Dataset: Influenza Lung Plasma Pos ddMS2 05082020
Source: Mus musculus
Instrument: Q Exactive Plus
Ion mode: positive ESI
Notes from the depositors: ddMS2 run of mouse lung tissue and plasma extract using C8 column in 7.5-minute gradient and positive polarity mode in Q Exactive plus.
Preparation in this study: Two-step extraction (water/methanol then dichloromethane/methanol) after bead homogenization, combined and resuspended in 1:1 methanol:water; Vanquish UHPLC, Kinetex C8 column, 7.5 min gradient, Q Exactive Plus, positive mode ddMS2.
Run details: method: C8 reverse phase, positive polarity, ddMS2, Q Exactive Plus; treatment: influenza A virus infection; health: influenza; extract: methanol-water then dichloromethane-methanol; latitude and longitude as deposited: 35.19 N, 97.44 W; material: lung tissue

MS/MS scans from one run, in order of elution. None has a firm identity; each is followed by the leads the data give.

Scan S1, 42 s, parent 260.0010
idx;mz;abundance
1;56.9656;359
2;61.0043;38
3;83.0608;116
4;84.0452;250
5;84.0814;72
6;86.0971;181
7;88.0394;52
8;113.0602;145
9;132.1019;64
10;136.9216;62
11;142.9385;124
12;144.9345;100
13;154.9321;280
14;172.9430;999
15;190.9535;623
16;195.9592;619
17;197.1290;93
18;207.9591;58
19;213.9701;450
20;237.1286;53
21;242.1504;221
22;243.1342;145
Reads as inorganic or metal-containing ion.

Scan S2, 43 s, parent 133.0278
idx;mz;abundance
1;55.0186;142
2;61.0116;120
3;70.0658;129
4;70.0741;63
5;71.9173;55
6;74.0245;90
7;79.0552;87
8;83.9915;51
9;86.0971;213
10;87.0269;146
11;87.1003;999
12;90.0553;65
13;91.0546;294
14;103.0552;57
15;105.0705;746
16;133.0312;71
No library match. Formula: undetermined. Low-mass fragments fit 70.0658 C4H8N+, 55.0186 C3H3O+.

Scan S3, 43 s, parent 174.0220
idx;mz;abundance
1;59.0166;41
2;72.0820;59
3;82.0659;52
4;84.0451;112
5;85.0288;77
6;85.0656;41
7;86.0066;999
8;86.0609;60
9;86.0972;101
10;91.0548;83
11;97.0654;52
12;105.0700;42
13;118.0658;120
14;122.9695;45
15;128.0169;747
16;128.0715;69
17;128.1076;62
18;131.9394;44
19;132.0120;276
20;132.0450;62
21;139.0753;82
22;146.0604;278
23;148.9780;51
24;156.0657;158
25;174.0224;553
Main product ions: 132.0120 C4H6NO2S+, 128.0169 C5H6NOS+, 86.0609 C4H8NO+, 86.0066 C3H4NS+, 85.0288 C4H5O2+, 84.0451 C4H6NO+. Best ion formula, uncertain: C6H8NO3S+.
Possible structures for C6H7NO3S [M+H]+ (probability): CC(=O)C1=NC(C(=O)O)CS1 (in silico): 14%; other: 86%

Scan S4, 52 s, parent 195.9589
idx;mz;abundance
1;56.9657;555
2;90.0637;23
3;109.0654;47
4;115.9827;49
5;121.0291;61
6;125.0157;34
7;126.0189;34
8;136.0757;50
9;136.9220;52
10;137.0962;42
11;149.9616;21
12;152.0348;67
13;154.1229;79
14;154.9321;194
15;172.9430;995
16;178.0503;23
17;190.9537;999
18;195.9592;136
Reads as inorganic or metal-containing ion.

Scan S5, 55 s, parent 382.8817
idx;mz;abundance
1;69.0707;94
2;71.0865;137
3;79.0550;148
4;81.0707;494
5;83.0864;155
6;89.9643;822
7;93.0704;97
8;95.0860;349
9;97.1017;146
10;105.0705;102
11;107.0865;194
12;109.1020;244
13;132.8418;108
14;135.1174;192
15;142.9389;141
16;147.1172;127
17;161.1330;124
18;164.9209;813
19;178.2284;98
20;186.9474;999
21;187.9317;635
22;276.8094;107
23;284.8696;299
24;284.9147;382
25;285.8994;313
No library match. Formula: undetermined. Low-mass fragments fit 109.1020 C8H13+, 95.0860 C7H11+, 81.0707 C6H9+.

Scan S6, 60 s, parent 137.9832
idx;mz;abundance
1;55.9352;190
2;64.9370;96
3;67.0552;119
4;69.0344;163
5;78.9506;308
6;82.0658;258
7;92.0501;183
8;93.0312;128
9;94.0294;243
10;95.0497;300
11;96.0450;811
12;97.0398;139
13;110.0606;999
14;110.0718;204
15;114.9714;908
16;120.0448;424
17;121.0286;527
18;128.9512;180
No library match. Formula: undetermined.

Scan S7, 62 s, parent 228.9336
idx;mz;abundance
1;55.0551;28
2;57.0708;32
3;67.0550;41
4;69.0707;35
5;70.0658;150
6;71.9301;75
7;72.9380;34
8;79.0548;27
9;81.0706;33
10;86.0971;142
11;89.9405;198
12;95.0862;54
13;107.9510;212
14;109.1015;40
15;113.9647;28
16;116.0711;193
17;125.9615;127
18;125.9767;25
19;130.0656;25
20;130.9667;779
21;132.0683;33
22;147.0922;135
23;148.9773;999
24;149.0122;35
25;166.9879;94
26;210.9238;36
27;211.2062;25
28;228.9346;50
Probably not a sample metabolite as such: iron adduct ion, FeC2H7NO6S+.

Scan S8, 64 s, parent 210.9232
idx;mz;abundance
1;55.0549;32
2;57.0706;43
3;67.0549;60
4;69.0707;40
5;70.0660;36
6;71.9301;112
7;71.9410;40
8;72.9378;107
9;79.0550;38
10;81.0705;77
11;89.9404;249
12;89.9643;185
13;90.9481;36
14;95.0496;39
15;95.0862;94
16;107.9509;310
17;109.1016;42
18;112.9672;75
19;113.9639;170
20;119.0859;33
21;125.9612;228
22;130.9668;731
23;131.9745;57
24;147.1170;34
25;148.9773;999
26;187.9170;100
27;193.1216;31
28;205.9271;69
Reads as inorganic or metal-containing ion.

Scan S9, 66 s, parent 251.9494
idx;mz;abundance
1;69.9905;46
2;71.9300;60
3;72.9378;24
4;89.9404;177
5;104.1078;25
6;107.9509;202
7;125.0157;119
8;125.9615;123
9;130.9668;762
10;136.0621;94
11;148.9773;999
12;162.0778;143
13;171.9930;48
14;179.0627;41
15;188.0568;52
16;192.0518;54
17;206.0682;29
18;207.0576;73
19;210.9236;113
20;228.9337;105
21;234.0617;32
Reads as inorganic or metal-containing ion.

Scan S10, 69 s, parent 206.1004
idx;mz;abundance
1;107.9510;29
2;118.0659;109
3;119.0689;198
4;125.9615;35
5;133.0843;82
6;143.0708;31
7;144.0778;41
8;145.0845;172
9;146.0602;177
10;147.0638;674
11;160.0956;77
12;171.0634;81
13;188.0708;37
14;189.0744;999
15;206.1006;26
Probably not a sample metabolite as such: magnesium adduct ion, MgC8H17NO2Na+.

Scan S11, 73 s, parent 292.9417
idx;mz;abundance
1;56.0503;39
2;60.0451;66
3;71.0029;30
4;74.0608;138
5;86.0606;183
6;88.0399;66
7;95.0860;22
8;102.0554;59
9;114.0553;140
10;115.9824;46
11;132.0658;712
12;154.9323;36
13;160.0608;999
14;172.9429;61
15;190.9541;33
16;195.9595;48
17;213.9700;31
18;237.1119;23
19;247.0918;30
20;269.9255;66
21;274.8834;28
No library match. Formula: undetermined. Low-mass fragments fit 88.0399 C3H6NO2+, 86.0606 C4H8NO+, 74.0608 C3H8NO+.

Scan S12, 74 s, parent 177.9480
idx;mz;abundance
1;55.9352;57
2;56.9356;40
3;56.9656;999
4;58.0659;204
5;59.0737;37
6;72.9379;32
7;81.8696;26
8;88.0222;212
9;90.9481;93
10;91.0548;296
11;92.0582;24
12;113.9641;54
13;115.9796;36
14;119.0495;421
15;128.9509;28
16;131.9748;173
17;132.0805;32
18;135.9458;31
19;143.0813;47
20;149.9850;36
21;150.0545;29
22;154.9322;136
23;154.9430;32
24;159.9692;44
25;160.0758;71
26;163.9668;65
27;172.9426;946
Reads as inorganic or metal-containing ion.

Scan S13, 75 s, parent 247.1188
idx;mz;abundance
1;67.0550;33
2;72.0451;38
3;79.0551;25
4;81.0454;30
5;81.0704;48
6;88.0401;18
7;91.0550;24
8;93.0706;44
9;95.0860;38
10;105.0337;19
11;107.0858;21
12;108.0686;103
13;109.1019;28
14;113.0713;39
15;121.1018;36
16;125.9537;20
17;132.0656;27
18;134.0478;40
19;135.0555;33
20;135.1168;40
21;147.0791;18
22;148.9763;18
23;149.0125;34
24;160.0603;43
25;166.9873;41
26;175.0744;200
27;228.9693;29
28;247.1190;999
Best ion formula, uncertain: C12H15N4O2+. This spectrum alone may not be enough to confirm it.

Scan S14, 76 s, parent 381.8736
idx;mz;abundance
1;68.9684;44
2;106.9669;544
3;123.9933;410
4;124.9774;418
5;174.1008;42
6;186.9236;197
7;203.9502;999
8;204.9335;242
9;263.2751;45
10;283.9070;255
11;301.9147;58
Reads as inorganic or metal-containing ion.

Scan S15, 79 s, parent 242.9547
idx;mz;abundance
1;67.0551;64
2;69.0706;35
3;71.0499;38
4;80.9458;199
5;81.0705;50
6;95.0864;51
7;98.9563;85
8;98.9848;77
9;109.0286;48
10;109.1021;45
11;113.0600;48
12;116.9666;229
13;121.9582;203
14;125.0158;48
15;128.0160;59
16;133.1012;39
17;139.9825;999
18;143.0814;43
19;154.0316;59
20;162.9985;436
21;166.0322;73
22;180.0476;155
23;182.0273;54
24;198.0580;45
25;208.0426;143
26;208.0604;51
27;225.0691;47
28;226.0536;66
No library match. Formula: undetermined. Neutral losses: SO3 to 162.9985.
